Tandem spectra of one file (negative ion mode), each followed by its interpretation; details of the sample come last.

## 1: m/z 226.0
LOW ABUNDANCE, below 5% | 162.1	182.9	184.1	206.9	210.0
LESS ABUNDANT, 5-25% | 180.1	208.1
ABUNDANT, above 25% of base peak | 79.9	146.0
Reads as inorganic or metal-containing ion. (p = 0.65). Observed at 53.9 min. Collision energy 35.

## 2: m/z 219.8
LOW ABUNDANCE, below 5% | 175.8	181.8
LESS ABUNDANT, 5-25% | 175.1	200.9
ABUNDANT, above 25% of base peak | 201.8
Reads as inorganic or metal-containing ion. (p = 0.65). Observed at 54.0 min. Collision energy 35.

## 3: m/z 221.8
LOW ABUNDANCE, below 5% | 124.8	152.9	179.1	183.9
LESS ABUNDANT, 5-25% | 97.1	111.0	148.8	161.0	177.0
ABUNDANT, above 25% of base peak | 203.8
Reads as inorganic or metal-containing ion. (p = 0.65). Observed at 54.9 min. Collision energy 35.

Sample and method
Listed for the study as a whole: food metagenome, blank sample
MS platform: LTQ-FT (Thermo Fisher Scientific)
Sample: organism: food metagenome; food: Liquid milk
Data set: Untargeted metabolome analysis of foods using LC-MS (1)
